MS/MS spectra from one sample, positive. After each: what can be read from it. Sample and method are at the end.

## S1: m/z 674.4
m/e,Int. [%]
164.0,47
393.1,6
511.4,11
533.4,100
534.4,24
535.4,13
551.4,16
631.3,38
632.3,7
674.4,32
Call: Tentative composition C35H58NNaO8P+. Observed at 7.1 min.

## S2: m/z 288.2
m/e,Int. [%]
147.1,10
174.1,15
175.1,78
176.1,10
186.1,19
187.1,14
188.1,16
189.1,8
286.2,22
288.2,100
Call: Tentative composition C18H27NP+. Observed at 9.4 min.

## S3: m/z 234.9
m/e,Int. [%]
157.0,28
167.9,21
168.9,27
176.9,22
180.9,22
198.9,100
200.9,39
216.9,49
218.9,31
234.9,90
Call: Likely inorganic or metal-containing ion. Confidence 0.65. Observed at 13.9 min.

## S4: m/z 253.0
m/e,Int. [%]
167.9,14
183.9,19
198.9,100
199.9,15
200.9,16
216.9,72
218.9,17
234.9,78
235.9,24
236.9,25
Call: Likely inorganic or metal-containing ion. Confidence 0.65. Observed at 14.0 min.

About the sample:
Organism or sample type: Pseudomonas aeruginosa
Instrument: maXis
Study design: Crude extracts of Pseudomonas aeruginosa clinical isolates were profiled by LC-MS, with PAO1 reference strain runs and blanks included.
Sample: strain: clinical isolate; method: maXis; extract: crude extract
Dataset: Pseudomonas aeruginosa clinic isolates crude extraction Dataset
Repository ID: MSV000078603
